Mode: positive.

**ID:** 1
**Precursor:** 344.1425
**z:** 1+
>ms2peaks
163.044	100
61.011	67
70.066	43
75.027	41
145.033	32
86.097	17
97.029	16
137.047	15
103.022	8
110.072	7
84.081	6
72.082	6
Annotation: Tentative formulas, best first: C18H22N3O2S+ (score 0.76, explains 100%). Top candidate: [M+H]+ of C18H21N3O2S. Assuming C18H22N3O2S+: fragment formulas: 145.033 C6H9O2S+, 110.072 C5H8N3+, 103.022 C4H7OS+, 97.029 C5H5O2+, 86.097 C5H12N+, 84.081 C5H10N+, 75.027 C3H7S+, 72.082 C4H10N+, 70.066 C4H8N+, 61.011 C2H5S+. tR 204 s.

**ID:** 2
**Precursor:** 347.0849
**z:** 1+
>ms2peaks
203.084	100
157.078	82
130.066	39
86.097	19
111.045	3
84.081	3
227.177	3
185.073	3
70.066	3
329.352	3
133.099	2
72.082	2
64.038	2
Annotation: Low-mass fragments fit 86.097 C5H12N+. Often a marker: 86.097 (leucine or isoleucine immonium); isomers are possible. Tentative formulas, best first: C17H13F2N2O4+ (score 0.11, explains 93%). tR 215 s.

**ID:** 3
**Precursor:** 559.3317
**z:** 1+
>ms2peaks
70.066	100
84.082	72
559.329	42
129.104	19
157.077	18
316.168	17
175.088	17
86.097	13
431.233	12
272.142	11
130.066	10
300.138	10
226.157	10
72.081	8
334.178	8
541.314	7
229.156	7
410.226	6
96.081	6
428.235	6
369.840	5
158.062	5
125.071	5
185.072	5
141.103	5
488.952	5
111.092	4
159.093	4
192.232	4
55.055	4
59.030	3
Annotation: Tentative composition C28H43N6O6+. Confidence 0.69. tR 225 s.
Peaks: m/z 559.329 C28H43N6O6+ precursor | m/z 541.314 C28H41N6O5+ (H2O lost) | m/z 428.235 C27H30N3O2+ | m/z 316.168 C17H22N3O3+ | m/z 229.156 C11H21N2O3+ | m/z 185.072 C11H9N2O+ | m/z 175.088 C10H11N2O+ | m/z 159.093 C10H11N2+ | m/z 158.062 C10H8NO+ | m/z 157.077 C10H9N2+ | m/z 141.103 C7H13N2O+ | m/z 130.066 C9H8N+ | m/z 129.104 C6H13N2O+ | m/z 125.071 C6H9N2O+ | m/z 111.092 C6H11N2+ | m/z 96.081 C6H10N+ | m/z 86.097 C5H12N+ | m/z 84.082 C5H10N+ | m/z 72.081 C4H10N+ | m/z 70.066 C4H8N+

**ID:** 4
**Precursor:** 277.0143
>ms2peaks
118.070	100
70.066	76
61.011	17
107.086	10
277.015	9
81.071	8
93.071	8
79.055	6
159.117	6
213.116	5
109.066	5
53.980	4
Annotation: Low-mass fragments fit 93.071 C7H9+, 81.071 C6H9+, 79.055 C6H7+, 70.066 C4H8N+. Often a marker: 70.066 (proline immonium); isomers are possible. tR 229 s.

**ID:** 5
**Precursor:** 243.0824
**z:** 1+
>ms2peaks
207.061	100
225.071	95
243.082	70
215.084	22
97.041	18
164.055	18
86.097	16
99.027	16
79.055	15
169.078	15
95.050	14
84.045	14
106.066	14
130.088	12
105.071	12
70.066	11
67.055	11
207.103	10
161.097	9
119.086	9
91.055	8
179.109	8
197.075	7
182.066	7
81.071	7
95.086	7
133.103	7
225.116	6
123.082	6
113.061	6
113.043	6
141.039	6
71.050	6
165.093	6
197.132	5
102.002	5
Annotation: Tentative composition C10H15N2O3S+. Confidence 0.56. tR 232 s.
Peaks: m/z 243.082 C10H15N2O3S+ precursor | m/z 225.071 C10H13N2O2S+ (H2O lost) | m/z 215.084 C9H15N2O2S+ (CO lost) | m/z 207.061 C10H11N2OS+ (2 H2O lost) | m/z 197.075 C9H13N2OS+ (CH2O2 lost) | m/z 182.066 C9H12NOS+ (CH3NO2 lost) | m/z 169.078 C8H13N2S+ (C2H2O3 lost) | m/z 165.093 C10H13O2+ (H2N2OS lost) | m/z 164.055 C9H10NS+ (CH5NO3 lost) | m/z 141.039 C7H9OS+ | m/z 133.103 C10H13+ | m/z 130.088 C6H12NO2+ | m/z 123.082 C8H11O+ | m/z 119.086 C9H11+ | m/z 113.061 C6H9O2+ | m/z 113.043 C6H9S+ | m/z 106.066 C7H8N+ | m/z 105.071 C8H9+ | m/z 102.002 C3H4NOS+ | m/z 99.027 C5H7S+ | m/z 97.041 C4H5N2O+ | m/z 95.086 C7H11+ | m/z 95.050 C6H7O+ | m/z 91.055 C7H7+ | m/z 86.097 C5H12N+ | m/z 84.045 C4H6NO+ | m/z 81.071 C6H9+ | m/z 79.055 C6H7+ | m/z 71.050 C4H7O+ | m/z 70.066 C4H8N+ | m/z 67.055 C5H7+
Structure candidates for C10H14N2O3S [M+H]+, most likely first: alpha-Dehydrobiotin, O=C(O)C=CCCC1SCC2NC(=O)NC21: 0.46 | not listed: 0.54

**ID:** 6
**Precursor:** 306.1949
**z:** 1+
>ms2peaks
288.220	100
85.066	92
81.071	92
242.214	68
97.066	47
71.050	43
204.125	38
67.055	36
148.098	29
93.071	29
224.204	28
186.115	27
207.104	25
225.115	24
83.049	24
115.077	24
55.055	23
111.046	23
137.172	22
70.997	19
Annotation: Low-mass fragments fit 93.071 C7H9+, 81.071 C6H9+, 67.055 C5H7+, 55.055 C4H7+. tR 242 s.

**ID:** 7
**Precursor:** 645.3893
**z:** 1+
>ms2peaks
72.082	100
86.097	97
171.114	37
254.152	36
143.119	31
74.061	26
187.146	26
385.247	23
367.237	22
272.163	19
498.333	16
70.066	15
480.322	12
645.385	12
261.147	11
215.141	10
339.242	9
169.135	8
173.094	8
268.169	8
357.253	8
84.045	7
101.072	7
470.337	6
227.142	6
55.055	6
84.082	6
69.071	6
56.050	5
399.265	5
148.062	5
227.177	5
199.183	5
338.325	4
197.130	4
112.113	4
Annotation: Likely formula C29H52N6O10 ([M+H]+, ion C29H53N6O10+). Confidence 0.77. tR 244 s.
Peaks: m/z 645.385 C29H53N6O10+ precursor | m/z 399.265 C19H35N4O5+ | m/z 338.325 C19H40N5+ | m/z 227.142 C16H19O+ | m/z 215.141 C10H19N2O3+ | m/z 199.183 C11H23N2O+ | m/z 187.146 C9H19N2O2+ | m/z 173.094 C7H13N2O3+ | m/z 171.114 C8H15N2O2+ | m/z 169.135 C9H17N2O+ | m/z 143.119 C7H15N2O+ | m/z 101.072 C4H9N2O+ | m/z 86.097 C5H12N+ | m/z 84.082 C5H10N+ | m/z 84.045 C4H6NO+ | m/z 74.061 C3H8NO+ | m/z 72.082 C4H10N+ | m/z 70.066 C4H8N+ | m/z 69.071 C5H9+ | m/z 56.050 C3H6N+ | m/z 55.055 C4H7+

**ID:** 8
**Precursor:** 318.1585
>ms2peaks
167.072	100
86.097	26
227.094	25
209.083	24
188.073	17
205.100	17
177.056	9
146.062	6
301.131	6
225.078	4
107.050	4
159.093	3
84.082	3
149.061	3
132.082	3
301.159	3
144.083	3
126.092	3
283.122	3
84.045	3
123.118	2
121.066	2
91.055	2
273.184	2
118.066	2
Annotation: Mass differences fit C3H9NO2 to 227.094. Low-mass fragments fit 86.097 C5H12N+. Often a marker: 86.097 (leucine or isoleucine immonium); isomers are possible. tR 249 s.

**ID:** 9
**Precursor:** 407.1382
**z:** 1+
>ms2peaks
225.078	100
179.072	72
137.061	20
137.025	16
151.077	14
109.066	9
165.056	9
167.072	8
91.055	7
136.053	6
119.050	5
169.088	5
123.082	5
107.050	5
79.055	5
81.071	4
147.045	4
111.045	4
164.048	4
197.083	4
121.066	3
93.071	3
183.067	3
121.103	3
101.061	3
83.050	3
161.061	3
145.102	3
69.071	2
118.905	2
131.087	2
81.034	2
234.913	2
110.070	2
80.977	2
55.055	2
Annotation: Tentative formulas, best first: C20H23O9+ (score 0.19, explains 100%); C17H27O9S+ (score 0.12, explains 100%). tR 269 s.

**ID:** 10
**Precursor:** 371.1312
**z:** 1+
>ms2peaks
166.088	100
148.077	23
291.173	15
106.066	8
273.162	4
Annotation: Tentative composition C16H23N2O6S+. This ion alone may not settle the call. Confidence 0.56. tR 271 s.
Peaks: m/z 291.173 C16H23N2O3+ (SO3 lost) | m/z 148.077 C9H10NO+ | m/z 106.066 C7H8N+

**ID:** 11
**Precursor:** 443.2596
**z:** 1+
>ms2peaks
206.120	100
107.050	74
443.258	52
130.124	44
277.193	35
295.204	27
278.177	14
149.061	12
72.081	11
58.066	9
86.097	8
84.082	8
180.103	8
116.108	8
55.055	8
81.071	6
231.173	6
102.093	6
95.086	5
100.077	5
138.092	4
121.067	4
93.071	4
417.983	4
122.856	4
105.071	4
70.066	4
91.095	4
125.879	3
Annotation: Low-mass fragments fit 86.097 C5H12N+, 84.082 C5H10N+, 81.071 C6H9+, 72.081 C4H10N+, 58.066 C3H8N+, 55.055 C4H7+. Tentative formulas, best first: C22H39N2O5S+ (score 0.10, explains 100%). tR 274 s.

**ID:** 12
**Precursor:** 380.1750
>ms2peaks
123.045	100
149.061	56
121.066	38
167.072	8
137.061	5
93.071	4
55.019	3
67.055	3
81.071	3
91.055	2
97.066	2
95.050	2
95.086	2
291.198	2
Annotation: Likely formula C19H22O7 ([M+NH4]+, ion C19H26NO7+). This scan alone may not settle the call. Confidence 0.84. tR 276 s.
Peaks: m/z 167.072 C9H11O3+ | m/z 149.061 C9H9O2+ | m/z 137.061 C8H9O2+ | m/z 123.045 C7H7O2+ | m/z 121.066 C8H9O+ | m/z 93.071 C7H9+

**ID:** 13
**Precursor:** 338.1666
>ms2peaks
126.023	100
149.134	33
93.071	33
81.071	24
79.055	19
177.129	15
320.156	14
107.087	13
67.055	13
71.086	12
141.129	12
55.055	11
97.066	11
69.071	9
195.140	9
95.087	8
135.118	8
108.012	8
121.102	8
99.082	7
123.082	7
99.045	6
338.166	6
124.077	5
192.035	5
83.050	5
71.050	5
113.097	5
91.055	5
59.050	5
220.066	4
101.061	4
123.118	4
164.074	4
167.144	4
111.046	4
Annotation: Likely formula C14H27NO6S ([M+H]+, ion C14H28NO6S+). Confidence 0.73. tR 277 s.
Peaks: m/z 338.166 C14H28NO6S+ precursor | m/z 320.156 C14H26NO5S+ (H2O lost) | m/z 220.066 C8H14NO4S+ | m/z 195.140 C12H19O2+ | m/z 192.035 C6H10NO4S+ | m/z 164.074 C6H14NO2S+ | m/z 149.134 C11H17+ | m/z 141.129 C9H17O+ | m/z 135.118 C10H15+ | m/z 126.023 C2H8NO3S+ | m/z 124.077 C7H10NO+ | m/z 123.118 C9H15+ | m/z 123.082 C8H11O+ | m/z 121.102 C9H13+ | m/z 113.097 C7H13O+ | m/z 108.012 C2H6NO2S+ | m/z 107.087 C8H11+ | m/z 101.061 C5H9O2+ | m/z 99.082 C6H11O+ | m/z 99.045 C5H7O2+ | m/z 97.066 C6H9O+ | m/z 95.087 C7H11+ | m/z 93.071 C7H9+ | m/z 91.055 C7H7+ | m/z 83.050 C5H7O+ | m/z 81.071 C6H9+ | m/z 79.055 C6H7+ | m/z 71.086 C5H11+ | m/z 71.050 C4H7O+ | m/z 69.071 C5H9+ | m/z 67.055 C5H7+ | m/z 59.050 C3H7O+ | m/z 55.055 C4H7+

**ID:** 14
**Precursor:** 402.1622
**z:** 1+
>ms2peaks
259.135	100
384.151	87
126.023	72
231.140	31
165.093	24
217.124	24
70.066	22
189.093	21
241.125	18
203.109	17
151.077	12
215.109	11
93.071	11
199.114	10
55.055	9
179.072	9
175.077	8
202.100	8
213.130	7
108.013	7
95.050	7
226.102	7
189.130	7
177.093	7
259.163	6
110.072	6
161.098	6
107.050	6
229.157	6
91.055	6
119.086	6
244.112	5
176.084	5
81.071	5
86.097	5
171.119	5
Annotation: Tentative composition C18H28NO7S+. This ion alone may not settle the call. Confidence 0.60. tR 292 s.
Peaks: m/z 384.151 C18H26NO6S+ (H2O lost) | m/z 229.157 C16H21O+ | m/z 151.077 C9H11O2+ | m/z 126.023 C2H8NO3S+ | m/z 119.086 C9H11+ | m/z 108.013 C2H6NO2S+ | m/z 107.050 C7H7O+ | m/z 95.050 C6H7O+ | m/z 93.071 C7H9+ | m/z 91.055 C7H7+ | m/z 86.097 C5H12N+ | m/z 81.071 C6H9+ | m/z 70.066 C4H8N+ | m/z 55.055 C4H7+

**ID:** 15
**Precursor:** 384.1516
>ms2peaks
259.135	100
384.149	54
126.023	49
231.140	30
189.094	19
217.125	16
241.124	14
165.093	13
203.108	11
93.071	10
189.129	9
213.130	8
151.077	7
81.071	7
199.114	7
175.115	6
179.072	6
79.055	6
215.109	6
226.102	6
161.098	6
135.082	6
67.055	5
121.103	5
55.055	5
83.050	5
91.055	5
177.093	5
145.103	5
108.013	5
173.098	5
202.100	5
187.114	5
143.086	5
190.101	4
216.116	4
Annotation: Likely formula C18H25NO6S ([M+H]+, ion C18H26NO6S+). Confidence 0.82. tR 293 s.
Peaks: m/z 384.149 C18H26NO6S+ precursor | m/z 179.072 C10H11O3+ | m/z 175.115 C9H19OS+ | m/z 165.093 C10H13O2+ | m/z 161.098 C11H13O+ | m/z 151.077 C9H11O2+ | m/z 143.086 C11H11+ | m/z 135.082 C9H11O+ | m/z 126.023 C2H8NO3S+ | m/z 121.103 C9H13+ | m/z 108.013 C2H6NO2S+ | m/z 93.071 C7H9+ | m/z 91.055 C7H7+ | m/z 83.050 C5H7O+ | m/z 81.071 C6H9+ | m/z 79.055 C6H7+ | m/z 67.055 C5H7+ | m/z 55.055 C4H7+

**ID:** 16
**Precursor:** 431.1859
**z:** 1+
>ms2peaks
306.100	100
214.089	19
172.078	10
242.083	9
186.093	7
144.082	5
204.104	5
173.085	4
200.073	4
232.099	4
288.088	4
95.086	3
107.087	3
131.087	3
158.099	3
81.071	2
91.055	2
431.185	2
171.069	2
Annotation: Tentative composition C22H27N2O7+. This scan alone may not settle the call. Confidence 0.82. tR 297 s.
Peaks: m/z 431.185 C22H27N2O7+ precursor | m/z 306.100 C15H16NO6+ | m/z 242.083 C14H12NO3+ | m/z 214.089 C13H12NO2+ | m/z 204.104 C12H14NO2+ | m/z 200.073 C12H10NO2+ | m/z 186.093 C12H12NO+ | m/z 172.078 C11H10NO+ | m/z 144.082 C10H10N+

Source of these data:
Species: Mus musculus
Instrument: Q Exactive
Study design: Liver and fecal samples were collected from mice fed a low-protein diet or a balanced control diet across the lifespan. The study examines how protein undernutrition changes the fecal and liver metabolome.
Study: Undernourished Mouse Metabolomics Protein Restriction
